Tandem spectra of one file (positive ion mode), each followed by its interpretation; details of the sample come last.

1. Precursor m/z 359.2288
  70.0654:19 = C4H8N+
  72.0805:20 = C4H10N+
  83.0609:16 = C4H7N2+
  84.0440:34 = C4H6NO+
  84.0803:19 = C5H10N+
  86.0964:100 = C5H12N+
  101.0714:21 = C4H9N2O+
  102.0544:19
  110.0704:27 = C5H8N3+
  116.0727:31 = C5H10NO2+
  129.0674:25 = C5H9N2O2+
  129.1022:32 = C6H13N2O+
  143.1197:34 = C7H15N2O+
  156.0818:27 = C11H10N+
  182.1292:24 = C9H16N3O+
  183.1139:63 = C9H15N2O2+
  196.1471:48
  197.1299:75 = C10H17N2O2+
  201.1248:40 = C9H17N2O3+
  214.1600:15 = C15H20N+
  215.1420:37
  357.2124:15
Call: [M+H]+ of C16H30N4O5; a weak lead is Gln-Val-Leu, CC(C)CC(NC(=O)C(NC(=O)C(N)CCC(N)=O)C(C)C)C(=O)O or something close to it. Elutes at 2.2 min.

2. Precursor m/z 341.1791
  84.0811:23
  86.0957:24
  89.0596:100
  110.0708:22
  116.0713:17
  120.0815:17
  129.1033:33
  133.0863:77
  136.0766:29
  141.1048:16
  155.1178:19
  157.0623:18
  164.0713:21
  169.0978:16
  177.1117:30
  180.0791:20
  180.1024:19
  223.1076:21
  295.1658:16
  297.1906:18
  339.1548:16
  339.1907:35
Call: Neutral losses: CO2 to 297.1906. Small ions: 141.1048 C7H13N2O+, 116.0713 C5H10NO2+, 89.0596 C4H9O2+, 86.0957 C5H12N+, 84.0811 C5H10N+. Commonly read as 89.0596 (polyethylene glycol unit), 86.0957 (leucine or isoleucine immonium), 84.0811 (lysine or pipecolate immonium), though other structures fit. No formula scored well. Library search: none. Elutes at 2.2 min.

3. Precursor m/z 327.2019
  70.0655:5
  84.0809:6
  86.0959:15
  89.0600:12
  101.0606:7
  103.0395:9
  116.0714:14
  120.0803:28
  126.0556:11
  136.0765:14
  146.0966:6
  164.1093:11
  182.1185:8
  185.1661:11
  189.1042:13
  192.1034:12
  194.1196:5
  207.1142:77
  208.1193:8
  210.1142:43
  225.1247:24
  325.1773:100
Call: Small ions: 116.0714 C5H10NO2+, 103.0395 C4H7O3+, 89.0600 C4H9O2+, 86.0959 C5H12N+, 84.0809 C5H10N+. No formula scored well. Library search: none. Elutes at 2.3 min.

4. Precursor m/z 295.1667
  84.0463:5 = C4H6NO+
  84.0795:11 = C5H10N+
  86.0967:6 = C5H12N+
  91.0550:7 = C7H7+
  95.0597:8 = C5H7N2+
  97.0762:13 = C5H9N2+
  101.0611:12 = C5H9O2+
  110.0706:6
  119.0503:8 = C8H7O+
  120.0816:29 = C8H10N+
  121.0782:6 = C7H9N2+
  129.1034:8 = C6H13N2O+
  133.0772:16 = C8H9N2+
  136.0758:46 = C8H10NO+
  149.1091:6 = C9H13N2+
  177.1033:12 = C10H13N2O+
  180.1027:36 = C10H14NO2+
  195.1145:95 = C10H15N2O2+
  196.1176:12
  197.1298:27 = C10H17N2O2+
  293.1509:8
  295.1657:100 = precursor
Call: C15H23N2O4+; most likely C15H22N2O4 as [M+H]+. No structure assigned. Elutes at 2.3 min.
Chance of each structure for C15H22N2O4 [M+H]+: H-Tyr-Ile-OH, CCC(C)C(NC(=O)C(N)Cc1ccc(O)cc1)C(=O)O, p=0.16; none of these, p=0.84

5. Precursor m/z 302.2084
  70.0651:15 = C4H8N+
  72.0800:40 = C4H10N+
  84.0809:29 = C5H10N+
  86.0964:61 = C5H12N+
  120.0811:33 = C8H10N+
  129.1025:38 = C6H13N2O+
  130.0666:14 = C9H8N+
  130.0887:15 = C6H12NO2+
  132.0821:27 = C9H10N+
  132.1054:14
  136.0770:12 = C8H10NO+
  143.1188:62 = C7H15N2O+
  144.0817:17 = C10H10N+
  146.0623:14 = C9H8NO+
  157.1356:31 = C8H17N2O+
  159.0935:30 = C10H11N2+
  195.0933:100
  196.0971:23
  207.0930:17
  208.0964:12
  224.0938:16
  285.1248:39
Call: C14H28N3O4+; most likely C14H27N3O4 as [M+H]+. No structure assigned. This scan alone may not settle the call. Elutes at 2.3 min.
Chance of each structure for C14H27N3O4 [M+H]+: Ala-Leu-Val, CC(C)CC(NC(=O)C(C)N)C(=O)NC(C(=O)O)C(C)C, p=0.10; Ala-Ile-Val, CCC(C)C(NC(=O)C(C)N)C(=O)NC(C(=O)O)C(C)C, p=0.09; none of these, p=0.81

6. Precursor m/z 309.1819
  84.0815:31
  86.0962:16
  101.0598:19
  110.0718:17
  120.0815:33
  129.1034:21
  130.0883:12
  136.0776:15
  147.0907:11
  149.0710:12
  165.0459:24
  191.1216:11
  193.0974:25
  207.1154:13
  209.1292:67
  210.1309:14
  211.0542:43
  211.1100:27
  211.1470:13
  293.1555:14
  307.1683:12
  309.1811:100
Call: Small ions: 86.0962 C5H12N+, 84.0815 C5H10N+. Commonly read as 86.0962 (leucine or isoleucine immonium), 84.0815 (lysine or pipecolate immonium), though other structures fit. No formula scored well. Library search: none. Elutes at 2.3 min.

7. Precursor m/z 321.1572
  84.0800:5 = C5H10N+
  86.0971:10 = C5H12N+
  101.0588:4
  110.0718:8 = C5H8N3+
  119.0595:4 = C7H7N2+
  120.0808:9 = C8H10N+
  129.1037:11 = C6H13N2O+
  135.0677:12
  136.0766:5 = C8H10NO+
  143.1175:7 = C7H15N2O+
  175.0973:5
  181.0993:4 = C9H13N2O2+
  185.0827:8
  203.0940:100 = C10H11N4O+
  204.0963:10
  207.1147:22 = C11H15N2O2+
  219.1144:18 = C12H15N2O2+
  221.1043:35 = C10H13N4O2+
  225.1254:6 = C11H17N2O3+
  303.1449:12 = C15H19N4O3+
  319.1670:31
  321.1566:73 = precursor
Call: Tentative composition C15H21N4O4+. Elutes at 2.4 min.

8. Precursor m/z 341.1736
  70.0640:5 = C4H8N+
  84.0812:6 = C5H10N+
  86.0969:6 = C5H12N+
  87.0452:4 = C4H7O2+
  89.0596:100 = C4H9O2+
  110.0715:7
  129.1031:10 = C6H13N2O+
  133.0867:67 = C6H13O3+
  136.0751:8 = C8H10NO+
  161.0743:5
  177.1122:22 = C8H17O4+
  187.0878:9 = C11H11N2O+
  205.0984:24 = C11H13N2O2+
  223.1099:5 = C11H15N2O3+
  239.1482:7
  241.1205:14 = C11H17N2O4+
  293.1851:4
  295.1652:4 = C15H23N2O4+
  323.1624:4 = C16H23N2O5+
  327.2031:12
  339.1934:18
  341.1723:60 = precursor
Call: Tentative composition C16H25N2O6+. Elutes at 2.4 min.

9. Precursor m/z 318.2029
  72.0805:11 = C4H10N+
  84.0802:12 = C5H10N+
  86.0965:37 = C5H12N+
  110.0714:17 = C5H8N3+
  119.0595:6 = C7H7N2+
  120.0815:17 = C8H10N+
  129.1039:14 = C6H13N2O+
  135.0653:10 = C5H11O4+
  136.0748:8 = C8H10NO+
  143.1188:14 = C7H15N2O+
  159.1143:37 = C7H15N2O2+
  173.1309:10 = C8H17N2O2+
  185.0855:11
  195.0910:9
  203.0941:100 = C9H15O5+
  204.0942:8
  219.1142:47 = C12H15N2O2+
  221.1041:38
  237.1041:8
  277.1281:8
  299.1046:9
  303.1479:12
Call: C14H28N3O5+; most likely C14H27N3O5 as [M+H]+. No structure assigned. Elutes at 2.4 min.

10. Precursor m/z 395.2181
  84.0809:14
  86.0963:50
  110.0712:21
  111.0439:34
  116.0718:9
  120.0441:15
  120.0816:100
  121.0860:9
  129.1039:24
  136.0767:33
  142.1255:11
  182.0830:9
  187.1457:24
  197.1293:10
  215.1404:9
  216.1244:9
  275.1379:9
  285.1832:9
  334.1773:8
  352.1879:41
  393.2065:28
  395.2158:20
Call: Small ions: 116.0718 C5H10NO2+, 86.0963 C5H12N+, 84.0809 C5H10N+. Commonly read as 86.0963 (leucine or isoleucine immonium), though other structures fit. No formula scored well. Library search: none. Elutes at 2.4 min.

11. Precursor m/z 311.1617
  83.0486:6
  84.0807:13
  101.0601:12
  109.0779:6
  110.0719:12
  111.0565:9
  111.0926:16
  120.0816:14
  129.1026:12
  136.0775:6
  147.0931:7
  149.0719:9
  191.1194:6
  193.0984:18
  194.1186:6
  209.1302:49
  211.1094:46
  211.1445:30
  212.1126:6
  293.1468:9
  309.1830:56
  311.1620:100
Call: Small ions: 111.0565 C5H7N2O+, 109.0779 C6H9N2+, 84.0807 C5H10N+. Commonly read as 84.0807 (lysine or pipecolate immonium), though other structures fit. No formula scored well. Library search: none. Elutes at 2.4 min.

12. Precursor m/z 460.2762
  70.0651:7 = C4H8N+
  84.0808:6 = C5H10N+
  86.0962:44 = C5H12N+
  102.0564:5 = C4H8NO2+
  110.0719:7 = C5H8N3+
  116.0715:5 = C5H10NO2+
  120.0802:13 = C8H10N+
  129.1020:10 = C6H13N2O+
  136.0773:8 = C8H10NO+
  157.1346:15 = C8H17N2O+
  159.1144:100 = C7H15N2O2+
  160.1179:11
  161.0945:15 = C6H13N2O3+
  173.1317:9 = C13H17+
  185.1294:17 = C9H17N2O2+
  187.1087:53 = C8H15N2O3+
  188.1124:6
  201.1240:6 = C9H17N2O3+
  215.1407:13 = C10H19N2O3+
  243.0907:6
  274.1773:7 = C12H24N3O4+
  300.1922:9
Call: C20H38N5O7+; most likely C20H37N5O7 as [M+H]+. No structure assigned. Likely class: Carboxylic acids and derivatives. Elutes at 2.4 min.
Chance of each structure for C20H37N5O7 [M+H]+: CC(C)CC(NC(=O)C(NC(=O)C(N)CO)C(C)C)C(=O)NC(C)C(=O)NC(C)C(=O)O (in silico), p=0.08; CC(C)CC(NC(=O)C(C)NC(=O)C(NC(=O)C(N)CO)C(C)C)C(=O)NC(C)C(=O)O (in silico), p=0.04; none of these, p=0.88

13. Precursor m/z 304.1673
  84.0811:15 = C5H10N+
  86.0967:24 = C5H12N+
  110.0710:14 = C5H8N3+
  120.0820:16 = C8H10N+
  129.1026:22 = C6H13N2O+
  130.0665:20 = C9H8N+
  132.0817:43 = C9H10N+
  136.0762:10 = C8H10NO+
  142.0654:12 = C10H8N+
  143.1196:10 = C7H15N2O+
  144.0818:46 = C10H10N+
  146.0621:10 = C9H8NO+
  159.0928:100 = C10H11N2+
  160.0940:12
  170.0635:16
  180.1035:21 = C10H14NO2+
  188.0730:29 = C11H10NO2+
  195.0921:17 = C13H11N2+
  210.1496:11 = C12H20NO2+
  228.1593:16
  246.1734:9
  287.1386:10 = C16H19N2O3+
Call: [M+H]+ of C16H21N3O3; a weak lead is tryptophylvaline, CC(C)C(NC(=O)C(N)Cc1c[nH]c2ccccc12)C(=O)O or something close to it. Likely class: Carboxylic acids and derivatives. Elutes at 2.4 min.
Chance of each structure for C16H21N3O3 [M+H]+: tryptophylvaline, CC(C)C(NC(=O)C(N)Cc1c[nH]c2ccccc12)C(=O)O, p=0.70; none of these, p=0.30

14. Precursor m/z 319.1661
  70.0655:8 = C4H8N+
  72.0808:13 = C4H10N+
  84.0820:19 = C5H10N+
  86.0965:21 = C5H12N+
  110.0719:19
  116.0711:12 = C5H10NO2+
  119.0608:20 = C7H7N2+
  120.0812:33 = C8H10N+
  129.1041:21 = C6H13N2O+
  136.0774:12 = C8H10NO+
  159.1137:31 = C7H15N2O2+
  195.0932:18
  203.0921:29
  211.0891:9
  219.1137:49 = C12H15N2O2+
  221.1026:9
  237.1040:13 = C15H13N2O+
  277.1304:9
  299.0999:14
  302.1238:9
  317.1522:9
  319.1664:100 = precursor
Call: Tentative composition C17H23N2O4+. This spectrum alone may not be enough to confirm it. Elutes at 2.4 min.

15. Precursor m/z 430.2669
  70.0649:7 = C4H8N+
  72.0805:13 = C4H10N+
  84.0812:9 = C5H10N+
  86.0968:48 = C5H12N+
  102.0551:6 = C4H8NO2+
  110.0712:14 = C5H8N3+
  116.0717:11 = C5H10NO2+
  120.0814:14 = C8H10N+
  129.1032:17 = C6H13N2O+
  136.0769:13 = C8H10NO+
  143.1190:100 = C7H15N2O+
  144.1227:9
  155.0816:7 = C7H11N2O2+
  157.1364:7
  171.1143:51 = C8H15N2O2+
  185.1651:9 = C10H21N2O+
  187.1108:7
  201.1244:8 = C9H17N2O3+
  215.1400:9 = C10H19N2O3+
  217.1203:7 = C9H17N2O4+
  228.1358:32 = C10H18N3O3+
  229.1537:8
Call: C19H36N5O6+; most likely C19H35N5O6 as [M+H]+. No structure assigned. Elutes at 2.5 min.

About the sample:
Organism: Homo sapiens
Instrument: maXis
Study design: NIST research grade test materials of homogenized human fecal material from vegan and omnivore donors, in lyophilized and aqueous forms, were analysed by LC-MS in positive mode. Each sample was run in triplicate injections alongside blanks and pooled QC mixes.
Preparation in this study: Fecal reference materials analysed by LC-QTOF (maXis) in positive polarity; blanks and pooled QC mix injected between sample batches.
Sample metadata: material: homogenized human fecal material; method: positive polarity, maXis Q-TOF
Title: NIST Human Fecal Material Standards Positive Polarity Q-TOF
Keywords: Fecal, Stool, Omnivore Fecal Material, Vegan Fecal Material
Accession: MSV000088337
